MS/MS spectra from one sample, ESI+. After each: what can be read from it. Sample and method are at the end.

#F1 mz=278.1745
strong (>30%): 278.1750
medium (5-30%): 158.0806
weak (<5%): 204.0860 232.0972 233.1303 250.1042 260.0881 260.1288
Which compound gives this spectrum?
Best ion formula, uncertain: C16H24NO3+. tR 2.1 min.
Assigned peaks: 158.0806: C7H12NO3+; 278.1750: C16H24NO3+ (precursor)

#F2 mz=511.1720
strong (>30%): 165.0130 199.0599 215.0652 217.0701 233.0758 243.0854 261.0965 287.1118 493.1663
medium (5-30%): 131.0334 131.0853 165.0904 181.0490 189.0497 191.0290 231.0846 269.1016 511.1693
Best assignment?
Fragments with one fitting formula: 131.0853 C10H11+, 131.0334 C5H7O4+. Formula: undetermined. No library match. tR 1.7 min.

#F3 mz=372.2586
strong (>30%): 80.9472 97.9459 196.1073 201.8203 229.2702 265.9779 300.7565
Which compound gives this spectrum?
The ion is C16H38NO8+. A better scan would help confirm this. tR 2.9 min.

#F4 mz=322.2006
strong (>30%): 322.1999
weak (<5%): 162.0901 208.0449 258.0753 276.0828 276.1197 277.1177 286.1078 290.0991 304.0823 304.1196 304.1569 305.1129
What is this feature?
Best ion formula, uncertain: C18H28NO4+. A better scan would help confirm this. tR 2.1 min.

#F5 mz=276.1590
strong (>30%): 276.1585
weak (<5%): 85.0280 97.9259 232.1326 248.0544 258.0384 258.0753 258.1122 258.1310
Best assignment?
Ion C16H22NO3+, likely [M+H]+ of C16H21NO3; structure open. tR 1.3 min.

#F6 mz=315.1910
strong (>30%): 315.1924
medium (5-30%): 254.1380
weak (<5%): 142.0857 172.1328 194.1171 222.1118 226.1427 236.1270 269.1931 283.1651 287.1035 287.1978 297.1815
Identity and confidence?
Best ion formula, uncertain: C15H27N2O5+. tR 2.9 min.
Assigned peaks: 142.0857: C7H12NO2+; 172.1328: C9H18NO2+; 194.1171: C11H16NO2+; 222.1118: C12H16NO3+ loss of C3H11NO2; 226.1427: C12H20NO3+ loss of C3H7NO2; 236.1270: C13H18NO3+ loss of C2H9NO2; 254.1380: C13H20NO4+ loss of C2H7NO; 283.1651: C14H23N2O4+ loss of CH4O; 315.1924: C15H27N2O5+ (precursor)

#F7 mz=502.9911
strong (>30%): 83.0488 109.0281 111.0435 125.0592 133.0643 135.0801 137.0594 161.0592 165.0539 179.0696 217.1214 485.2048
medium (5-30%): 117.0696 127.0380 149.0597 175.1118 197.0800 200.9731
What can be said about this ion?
Fragments with one fitting formula: 137.0594 C8H9O2+, 135.0801 C9H11O+, 125.0592 C7H9O2+, 117.0696 C9H9+, 111.0435 C6H7O2+, 109.0281 C6H5O2+, 83.0488 C5H7O+. Formula: undetermined. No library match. tR 3.5 min.

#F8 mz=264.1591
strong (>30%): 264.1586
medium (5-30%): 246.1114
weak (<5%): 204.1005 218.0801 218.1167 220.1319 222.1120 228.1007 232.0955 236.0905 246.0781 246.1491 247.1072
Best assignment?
Best ion formula, uncertain: C15H22NO3+. This spectrum alone may not be enough to confirm it. tR 1.9 min.

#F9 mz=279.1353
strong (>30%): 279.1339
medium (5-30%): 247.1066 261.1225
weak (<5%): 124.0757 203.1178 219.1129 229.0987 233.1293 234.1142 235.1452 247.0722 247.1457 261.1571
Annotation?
Losses from the precursor: CO2 to 235.1452. Fragments with one fitting formula: 124.0757 C7H10NO+. Formula: undetermined. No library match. tR 2.8 min.

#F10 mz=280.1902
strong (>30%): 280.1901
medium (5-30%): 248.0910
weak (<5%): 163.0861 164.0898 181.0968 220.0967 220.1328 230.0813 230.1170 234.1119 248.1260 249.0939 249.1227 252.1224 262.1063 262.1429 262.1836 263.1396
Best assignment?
Best ion formula, uncertain: C16H26NO3+. This ion alone may not settle the call. tR 3.1 min.

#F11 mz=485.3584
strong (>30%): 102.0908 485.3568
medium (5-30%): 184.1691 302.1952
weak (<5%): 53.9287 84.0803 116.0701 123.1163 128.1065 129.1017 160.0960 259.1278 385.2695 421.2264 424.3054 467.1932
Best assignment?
Tentatively CC1(C)CC(OC(=O)CCC(=O)OC2CC(C)(C)N(CCO)C(C)(C)C2)CC(C)(C)N1CCO (C26H48N2O6, [M+H]+). tR 0.6 min.
Assigned peaks: 102.0908: C5H12NO+; 123.1163: C9H15+; 128.1065: C7H14NO+; 184.1691: C11H22NO+; 302.1952: C15H28NO5+; 385.2695: C20H37N2O5+; 424.3054: C24H42NO5+ loss of C2H7NO; 485.3568: C26H49N2O6+ (precursor)
Candidates for C26H48N2O6 [M+H]+, with the chance of each: CC1(C)CC(OC(=O)CCC(=O)OC2CC(C)(C)N(CCO)C(C)(C)C2)CC(C)(C)N1CCO 69%; CCON1C(C)(C)CC(OC(=O)CCC(=O)OC2CC(C)(C)N(OCC)C(C)(C)C2)CC1(C)C 4%; something else 27%

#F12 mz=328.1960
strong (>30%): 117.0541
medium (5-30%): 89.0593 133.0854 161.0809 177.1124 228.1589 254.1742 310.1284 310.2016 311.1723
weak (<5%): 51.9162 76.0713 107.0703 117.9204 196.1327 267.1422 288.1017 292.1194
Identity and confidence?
Likely COC(=O)COCCOCCOCCOCCOCCO (C13H26O8, [M+NH4]+). Class: Carboxylic acids and derivatives. tR 3.4 min.
Assigned peaks: 89.0593: C4H9O2+ (*CCOCCO); 107.0703: C4H11O3+; 117.0541: C5H9O3+; 133.0854: C6H13O3+ (*CCOCCOCCO); 161.0809: C7H13O4+; 177.1124: C8H17O4+ (*CCOCCOCCOCCO); 228.1589: C12H22NO3+
Candidates for C13H26O8 [M+NH4]+, with the chance of each: COC(=O)COCCOCCOCCOCCOCCO 70%; something else 30%

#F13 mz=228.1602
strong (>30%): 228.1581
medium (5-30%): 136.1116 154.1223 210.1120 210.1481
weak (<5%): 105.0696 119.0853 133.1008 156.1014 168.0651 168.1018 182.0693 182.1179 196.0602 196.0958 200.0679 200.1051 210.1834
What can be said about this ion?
Ion C12H22NO3+, likely [M+H]+ of C12H21NO3; structure open. tR 2.7 min.
Assigned peaks: 105.0696: C8H9+; 119.0853: C9H11+; 133.1008: C10H13+ loss of C2H9NO3; 136.1116: C9H14N+ loss of C3H8O3; 154.1223: C9H16NO+ loss of C3H6O2; 156.1014: C8H14NO2+ loss of C4H8O; 168.1018: C9H14NO2+ loss of C3H8O; 182.1179: C10H16NO2+ loss of C2H6O; 210.1481: C12H20NO2+ loss of H2O; 228.1581: C12H22NO3+ (precursor)

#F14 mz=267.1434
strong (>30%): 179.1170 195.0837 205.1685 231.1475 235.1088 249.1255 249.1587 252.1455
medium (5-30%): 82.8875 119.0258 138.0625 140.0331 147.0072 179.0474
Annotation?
Best ion formula, uncertain: C11H23O7+. This spectrum alone may not be enough to confirm it. tR 3.1 min.

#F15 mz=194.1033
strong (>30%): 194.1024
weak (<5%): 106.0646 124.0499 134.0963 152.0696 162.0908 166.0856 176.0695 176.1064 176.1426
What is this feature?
Best ion formula, uncertain: C8H12N5O+. This spectrum alone may not be enough to confirm it. tR 2.2 min.

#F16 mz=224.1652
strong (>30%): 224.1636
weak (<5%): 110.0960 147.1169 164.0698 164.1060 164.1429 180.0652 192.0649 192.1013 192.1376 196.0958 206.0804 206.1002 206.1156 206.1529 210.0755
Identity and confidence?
The ion is C13H22NO2+. tR 3.4 min.

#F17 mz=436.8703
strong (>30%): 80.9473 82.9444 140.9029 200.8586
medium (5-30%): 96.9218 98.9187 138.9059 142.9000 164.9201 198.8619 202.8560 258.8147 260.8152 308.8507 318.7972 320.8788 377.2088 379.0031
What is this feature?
Reads as inorganic or metal-containing ion. tR 0.6 min.

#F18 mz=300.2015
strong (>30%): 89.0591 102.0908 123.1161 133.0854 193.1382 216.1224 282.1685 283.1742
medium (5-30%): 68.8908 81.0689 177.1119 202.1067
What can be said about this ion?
Best ion formula, uncertain: C12H30NO7+. This ion alone may not settle the call. tR 2.6 min.
Assigned peaks: 81.0689: C6H9+; 89.0591: C4H9O2+; 123.1161: C9H15+; 133.0854: C6H13O3+; 202.1067: C9H16NO4+ loss of C3H14O3; 216.1224: C10H18NO4+ loss of C2H12O3; 283.1742: C12H27O7+ loss of NH3

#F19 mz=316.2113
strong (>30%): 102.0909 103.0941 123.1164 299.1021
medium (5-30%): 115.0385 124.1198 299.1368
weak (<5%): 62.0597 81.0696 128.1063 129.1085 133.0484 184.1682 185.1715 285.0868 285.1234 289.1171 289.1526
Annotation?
Ion C16H30NO5+, likely [M+H]+ of C16H29NO5; structure open. A better scan would help confirm this. tR 3.0 min.
Assigned peaks: 62.0597: C2H8NO+; 102.0909: C5H12NO+; 115.0385: C5H7O3+; 123.1164: C9H15+; 128.1063: C7H14NO+
Candidates for C16H29NO5 [M+H]+, with the chance of each: COC(=O)CCC(=O)OCCN1C(C)(C)CC(O)CC1(C)C 16%; something else 84%

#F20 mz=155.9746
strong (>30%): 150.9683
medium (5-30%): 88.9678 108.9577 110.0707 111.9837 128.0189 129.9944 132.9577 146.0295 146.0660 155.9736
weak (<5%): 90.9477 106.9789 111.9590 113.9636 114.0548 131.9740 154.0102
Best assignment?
Reads as inorganic or metal-containing ion. tR 0.5 min.

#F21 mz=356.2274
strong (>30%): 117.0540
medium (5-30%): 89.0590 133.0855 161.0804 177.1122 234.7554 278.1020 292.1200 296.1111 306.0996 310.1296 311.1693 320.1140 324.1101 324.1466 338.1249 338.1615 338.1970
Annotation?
Losses from the precursor: C2H7N to 311.1693. Formula candidates: C15H34NO8+ (score 0.50, explains 47%). Assuming C15H34NO8+: peaks explained: 311.1693 C13H27O8+, 177.1122 C8H17O4+, 161.0804 C7H13O4+, 133.0855 C6H13O3+, 117.0540 C5H9O3+, 89.0590 C4H9O2+. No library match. tR 3.4 min.

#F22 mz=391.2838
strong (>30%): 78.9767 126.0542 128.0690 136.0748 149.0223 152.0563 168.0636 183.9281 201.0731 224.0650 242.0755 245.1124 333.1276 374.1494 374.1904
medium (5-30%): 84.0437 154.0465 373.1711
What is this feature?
Best ion formula, uncertain: C24H39O4+. tR 0.8 min.

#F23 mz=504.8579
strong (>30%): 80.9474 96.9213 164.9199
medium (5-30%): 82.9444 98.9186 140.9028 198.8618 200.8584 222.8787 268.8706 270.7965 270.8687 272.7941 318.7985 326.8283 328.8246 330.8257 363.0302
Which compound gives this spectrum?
Reads as inorganic or metal-containing ion. tR 0.6 min.

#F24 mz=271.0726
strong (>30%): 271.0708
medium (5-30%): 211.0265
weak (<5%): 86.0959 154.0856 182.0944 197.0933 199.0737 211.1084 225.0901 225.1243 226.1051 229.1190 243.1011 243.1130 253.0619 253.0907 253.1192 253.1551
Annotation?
Fragments with one fitting formula: 154.0856 C8H12NO2+, 86.0959 C5H12N+. Formula: undetermined. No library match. tR 2.4 min.

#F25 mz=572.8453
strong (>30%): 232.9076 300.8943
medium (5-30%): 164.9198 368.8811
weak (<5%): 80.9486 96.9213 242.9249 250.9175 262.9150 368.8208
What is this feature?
Reads as inorganic or metal-containing ion. tR 0.6 min.

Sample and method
MS platform: Q Exactive
Run details: run type: standard
Project: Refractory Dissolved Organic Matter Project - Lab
